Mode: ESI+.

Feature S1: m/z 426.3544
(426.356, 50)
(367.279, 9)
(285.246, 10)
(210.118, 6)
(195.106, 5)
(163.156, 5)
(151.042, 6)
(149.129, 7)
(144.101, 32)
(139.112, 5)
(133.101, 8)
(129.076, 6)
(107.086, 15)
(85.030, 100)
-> Composition C25H48NO4+; not identified further. This scan alone may not settle the call. Some main peaks are unassigned, so the spectrum may be mixed. tR 443 s.

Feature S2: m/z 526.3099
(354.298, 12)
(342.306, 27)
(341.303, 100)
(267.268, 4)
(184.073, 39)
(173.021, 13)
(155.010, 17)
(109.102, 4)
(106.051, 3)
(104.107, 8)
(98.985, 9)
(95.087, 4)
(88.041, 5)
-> Composition C24H49NO9P+; not identified further. tR 448 s.

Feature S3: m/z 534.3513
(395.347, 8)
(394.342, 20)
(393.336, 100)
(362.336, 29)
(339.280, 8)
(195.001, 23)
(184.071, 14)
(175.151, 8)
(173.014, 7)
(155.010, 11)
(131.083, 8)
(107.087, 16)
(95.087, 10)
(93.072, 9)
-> Composition C27H53NO7P+; not identified further. Class: Glycerophospholipids. This scan alone may not settle the call. Estimated probability 0.97. tR 450 s.
Annotated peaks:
  155.010: C3H8O5P+
  393.336: C25H45O3+

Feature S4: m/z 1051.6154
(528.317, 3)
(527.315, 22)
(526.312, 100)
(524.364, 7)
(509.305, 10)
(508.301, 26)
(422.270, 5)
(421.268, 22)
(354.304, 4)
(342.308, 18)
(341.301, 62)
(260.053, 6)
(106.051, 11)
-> Best ion formula, uncertain: C48H97N2O18P2+. This scan alone may not settle the call. Some main peaks are unassigned, so the spectrum may be mixed. tR 453 s.

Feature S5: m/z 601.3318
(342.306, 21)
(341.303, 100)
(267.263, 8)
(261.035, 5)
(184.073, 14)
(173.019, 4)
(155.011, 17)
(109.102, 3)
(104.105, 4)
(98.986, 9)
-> Best ion formula, uncertain: C27H54O12P+. This scan alone may not settle the call. tR 467 s.

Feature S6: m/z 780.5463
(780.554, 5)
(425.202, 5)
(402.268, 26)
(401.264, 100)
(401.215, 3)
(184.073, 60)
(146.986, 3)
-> Probably PC 34:2, C42H80NO8P, as [M+Na]+. Another ion of the same compound would help confirm this. Estimated probability 0.75. tR 468 s.

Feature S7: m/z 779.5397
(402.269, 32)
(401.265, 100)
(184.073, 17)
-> Best ion formula, uncertain: C44H77NO8P+. The selected precursor is its M+1 isotope peak. Estimated probability 0.57. tR 471 s.

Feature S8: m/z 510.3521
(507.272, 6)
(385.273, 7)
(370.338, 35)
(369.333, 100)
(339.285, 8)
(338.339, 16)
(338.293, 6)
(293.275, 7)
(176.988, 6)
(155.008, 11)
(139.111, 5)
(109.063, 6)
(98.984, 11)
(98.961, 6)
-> Composition C25H53NO7P+; not identified further. tR 472 s.

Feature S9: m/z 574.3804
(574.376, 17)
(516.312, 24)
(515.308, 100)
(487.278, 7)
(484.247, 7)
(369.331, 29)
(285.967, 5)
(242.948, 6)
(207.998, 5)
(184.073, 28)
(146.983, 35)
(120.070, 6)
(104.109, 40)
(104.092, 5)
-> Likely formula C28H58NO7P ([M+Na]+, ion C28H58NNaO7P+). Class: Glycerophospholipids. This scan alone may not settle the call. Estimated probability 0.86. tR 478 s.
Annotated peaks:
  146.983: C4H4O4P+
  207.998: C3H8NNaO6P+
  487.278: C23H45NaO7P+ (loss of C5H13N)
  515.308: C25H49NaO7P+ (loss of C3H9N)

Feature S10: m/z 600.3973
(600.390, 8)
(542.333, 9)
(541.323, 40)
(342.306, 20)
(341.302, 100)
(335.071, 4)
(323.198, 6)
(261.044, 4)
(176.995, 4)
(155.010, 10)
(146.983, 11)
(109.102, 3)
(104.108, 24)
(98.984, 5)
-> Composition C30H60NNaO7P+; not identified further. tR 484 s.

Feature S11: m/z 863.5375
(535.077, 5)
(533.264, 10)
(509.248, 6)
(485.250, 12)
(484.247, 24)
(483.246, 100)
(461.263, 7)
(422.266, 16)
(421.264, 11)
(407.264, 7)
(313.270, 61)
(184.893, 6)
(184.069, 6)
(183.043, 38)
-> Best ion formula, uncertain: C46H81NaO11P+. Another ion of the same compound would help confirm this. Estimated probability 0.59. tR 491 s.
Annotated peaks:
  407.264: C20H39O8+
  483.246: C23H41NaO7P+
  533.264: C27H43NaO7P+

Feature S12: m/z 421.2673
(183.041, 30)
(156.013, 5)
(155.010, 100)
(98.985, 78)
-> Best ion formula, uncertain: C21H42O6P+. Another ion of the same compound would help confirm this. Estimated probability 0.75. tR 492 s.
Annotated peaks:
  155.010: C3H8O5P+
  183.041: C5H12O5P+

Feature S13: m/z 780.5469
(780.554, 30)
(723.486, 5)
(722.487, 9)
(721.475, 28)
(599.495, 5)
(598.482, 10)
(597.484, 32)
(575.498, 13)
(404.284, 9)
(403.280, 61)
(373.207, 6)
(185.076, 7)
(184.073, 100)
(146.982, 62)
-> Best ion formula, uncertain: C42H80NNaO8P+. Class: Glycerophospholipids. Estimated probability 0.62. tR 492 s.
Annotated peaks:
  146.982: C2H5NaO4P+
  403.280: C23H40NaO4+
  721.475: C39H71NaO8P+ (loss of C3H9N)
  780.554: C42H80NNaO8P+ precursor

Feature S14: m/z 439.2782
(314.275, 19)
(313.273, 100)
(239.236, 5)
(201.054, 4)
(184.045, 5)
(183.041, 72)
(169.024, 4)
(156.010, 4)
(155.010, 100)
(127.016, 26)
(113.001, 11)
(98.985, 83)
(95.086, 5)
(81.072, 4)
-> [M+H]+ of C21H43O7P; a weak lead is CCCCCCCCCCCCCCCC(=O)OCC(O)COP(=O)(O)OCC or something close to it. Class: Glycerophospholipids. Estimated probability 0.58. tR 492 s.
Annotated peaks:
  95.086: C7H11+
  127.016: C2H8O4P+
  155.010: C3H8O5P+
  183.041: C5H12O5P+
  239.236: C16H31O+
  313.273: C19H37O3+
Candidates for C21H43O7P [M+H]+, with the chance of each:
  CCCCCCCCCCCCCCCC(=O)OCC(O)COP(=O)(O)OCC: 0.58
  CCCCCCCCCCCCCCCC(=O)OCC(O)COP(=O)(OC)OC: 0.07
  not listed: 0.35

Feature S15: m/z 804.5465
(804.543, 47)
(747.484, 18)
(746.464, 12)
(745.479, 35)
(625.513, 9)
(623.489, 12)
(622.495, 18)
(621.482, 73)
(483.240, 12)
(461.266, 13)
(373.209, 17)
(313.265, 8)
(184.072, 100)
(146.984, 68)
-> Probably PC 38:7, C46H78NO8P, as [M+H]+. Estimated probability 0.79. tR 493 s.
Annotated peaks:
  146.984: C4H4O4P+
  461.266: C23H42O7P+
  483.240: C24H38NO7P+•
  745.479: C43H70O8P+ (loss of C3H9N)
  747.484: C42H70NO8P+•

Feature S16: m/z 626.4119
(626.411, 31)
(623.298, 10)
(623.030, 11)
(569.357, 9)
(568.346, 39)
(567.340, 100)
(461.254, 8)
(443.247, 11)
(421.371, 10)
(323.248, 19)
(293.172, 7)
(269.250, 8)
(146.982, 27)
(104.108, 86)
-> Probably LPC 24:2, C32H62NO7P, as [M+Na]+. Estimated probability 0.76. tR 498 s.
Annotated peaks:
  104.108: C5H14NO+
  146.982: C2H5NaO4P+
  293.172: C15H26NaO4+
  567.340: C29H53NaO7P+ (loss of C3H9N)
  569.357: C29H55NaO7P+ (loss of C3H7N)
  626.411: C32H62NNaO7P+ precursor

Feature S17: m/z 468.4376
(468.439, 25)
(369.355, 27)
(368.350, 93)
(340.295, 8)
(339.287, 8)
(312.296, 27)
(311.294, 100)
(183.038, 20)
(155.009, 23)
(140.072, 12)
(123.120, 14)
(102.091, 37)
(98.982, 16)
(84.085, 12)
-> [M+H]+ of C29H57NO3; a weak lead is CCCCCCCCCCCCCCCCCC(=O)OCCN1C(C)(C)CC(O)CC1(C)C or something close to it. tR 506 s.

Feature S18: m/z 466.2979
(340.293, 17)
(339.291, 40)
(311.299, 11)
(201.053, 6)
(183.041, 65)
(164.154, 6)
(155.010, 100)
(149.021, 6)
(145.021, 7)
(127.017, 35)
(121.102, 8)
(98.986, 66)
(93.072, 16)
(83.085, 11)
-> Likely formula C23H45O7P ([M+H]+, ion C23H46O7P+). Class: Glycerophospholipids. The selected precursor is its M+1 isotope peak. Estimated probability 0.81. tR 514 s.

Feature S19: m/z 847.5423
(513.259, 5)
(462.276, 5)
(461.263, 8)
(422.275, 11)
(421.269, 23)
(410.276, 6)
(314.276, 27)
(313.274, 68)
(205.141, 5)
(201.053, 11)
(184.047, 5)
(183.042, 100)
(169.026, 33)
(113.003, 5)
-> Best ion formula, uncertain: C46H81NaO10P+. Another ion of the same compound would help confirm this. Estimated probability 0.69. tR 515 s.
Annotated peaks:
  313.274: C19H37O3+
  421.269: C19H43NaO6P+

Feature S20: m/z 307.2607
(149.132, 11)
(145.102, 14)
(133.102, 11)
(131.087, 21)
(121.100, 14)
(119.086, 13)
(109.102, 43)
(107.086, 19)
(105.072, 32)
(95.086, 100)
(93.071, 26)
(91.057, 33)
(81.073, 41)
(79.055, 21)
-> Composition C20H35O2+; not identified further. This scan alone may not settle the call. Estimated probability 0.97. tR 515 s.
Annotated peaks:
  79.055: C6H7+
  95.086: C7H11+
  107.086: C8H11+
  109.102: C8H13+
  119.086: C9H11+
  121.100: C9H13+
  145.102: C11H13+
  149.132: C11H17+

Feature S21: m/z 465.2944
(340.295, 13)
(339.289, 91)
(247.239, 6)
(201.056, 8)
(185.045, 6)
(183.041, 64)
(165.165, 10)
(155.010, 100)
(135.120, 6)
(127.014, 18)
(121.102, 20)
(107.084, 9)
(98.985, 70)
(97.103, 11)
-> Likely formula C23H45O7P ([M+H]+, ion C23H46O7P+). Class: Glycerophospholipids. This scan alone may not settle the call. Estimated probability 0.88. tR 516 s.
Annotated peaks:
  98.985: H4O4P+
  121.102: C9H13+
  155.010: C3H8O5P+
  165.165: C12H21+
  183.041: C5H12O5P+
  339.289: C21H39O3+
Candidates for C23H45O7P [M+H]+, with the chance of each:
  CCCCCCCCC=CCCCCCCCC(=O)OCC(O)COP(=O)(O)OCC: 0.42
  CCCCCCCCC=CCCCCCCCC(=O)OCC(O)COP(=O)(OC)OC: 0.08
  not listed: 0.50

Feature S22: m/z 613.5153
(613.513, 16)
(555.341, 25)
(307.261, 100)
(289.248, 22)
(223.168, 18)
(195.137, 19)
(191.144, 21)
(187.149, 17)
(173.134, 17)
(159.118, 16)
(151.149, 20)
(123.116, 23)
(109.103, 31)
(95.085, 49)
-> Best ion formula, uncertain: C40H69O4+. Another ion of the same compound would help confirm this. tR 517 s.

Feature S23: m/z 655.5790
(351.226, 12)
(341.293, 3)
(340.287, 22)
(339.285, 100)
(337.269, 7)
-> Best ion formula, uncertain: C38H80NaO6+. This scan alone may not settle the call. tR 520 s.

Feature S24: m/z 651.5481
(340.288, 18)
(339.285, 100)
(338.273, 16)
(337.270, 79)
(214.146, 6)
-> Composition C38H76NaO6+; not identified further. tR 521 s.

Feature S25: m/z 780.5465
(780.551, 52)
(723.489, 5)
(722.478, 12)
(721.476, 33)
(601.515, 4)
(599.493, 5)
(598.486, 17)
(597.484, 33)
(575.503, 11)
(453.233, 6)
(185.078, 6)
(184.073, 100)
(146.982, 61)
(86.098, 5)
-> Best ion formula, uncertain: C42H80NNaO8P+. Class: Glycerophospholipids. Estimated probability 0.62. tR 527 s.
Annotated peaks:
  146.982: C2H5NaO4P+
  601.515: C37H70NaO4+
  721.476: C39H71NaO8P+ (loss of C3H9N)
  780.551: C42H80NNaO8P+ precursor

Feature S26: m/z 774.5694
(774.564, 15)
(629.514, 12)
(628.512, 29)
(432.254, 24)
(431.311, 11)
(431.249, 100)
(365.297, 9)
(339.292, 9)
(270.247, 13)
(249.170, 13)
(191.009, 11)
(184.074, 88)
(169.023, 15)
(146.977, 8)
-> Best ion formula, uncertain: C46H81NO6P+. This scan alone may not settle the call. tR 529 s.

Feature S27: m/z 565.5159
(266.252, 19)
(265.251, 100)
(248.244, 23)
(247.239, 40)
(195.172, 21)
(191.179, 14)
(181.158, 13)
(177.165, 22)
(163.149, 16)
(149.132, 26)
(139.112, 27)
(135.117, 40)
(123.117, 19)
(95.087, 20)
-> Best ion formula, uncertain: C36H69O4+. This scan alone may not settle the call. tR 534 s.

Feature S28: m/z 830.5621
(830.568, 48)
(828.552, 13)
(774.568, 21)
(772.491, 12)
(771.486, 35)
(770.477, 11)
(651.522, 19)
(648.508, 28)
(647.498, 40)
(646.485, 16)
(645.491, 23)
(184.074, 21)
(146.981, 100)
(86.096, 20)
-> Best ion formula, uncertain: C46H82NNaO8P+. Class: Glycerophospholipids. Estimated probability 0.63. tR 534 s.
Annotated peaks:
  86.096: C5H12N+
  146.981: C2H5NaO4P+
  645.491: C43H65O4+
  830.568: C46H82NNaO8P+ precursor

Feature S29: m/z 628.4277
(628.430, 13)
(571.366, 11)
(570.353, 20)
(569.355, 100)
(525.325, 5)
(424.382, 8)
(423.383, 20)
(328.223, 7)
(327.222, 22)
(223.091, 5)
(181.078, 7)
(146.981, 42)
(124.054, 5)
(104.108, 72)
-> Probably LPC 24:1, C32H64NO7P, as [M+Na]+. Estimated probability 0.88. tR 535 s.
Annotated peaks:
  146.981: C2H5NaO4P+
  569.355: C29H55NaO7P+ (loss of C3H9N)
  570.353: C28H54NNaO7P+ (loss of C4H10)
  628.430: C32H64NNaO7P+ precursor

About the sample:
Organism or sample type: Mus musculus
Mass spectrometer: maXis 4G
Preparation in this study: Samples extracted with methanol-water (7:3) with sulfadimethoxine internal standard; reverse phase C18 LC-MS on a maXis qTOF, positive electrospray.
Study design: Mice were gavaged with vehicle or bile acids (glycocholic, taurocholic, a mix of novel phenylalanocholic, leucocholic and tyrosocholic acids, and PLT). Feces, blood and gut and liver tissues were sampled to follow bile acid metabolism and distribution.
Treatment: vehicle
Extract: methanol-water (7:3)
Material: colon
Project: Bile acids gavage experiment
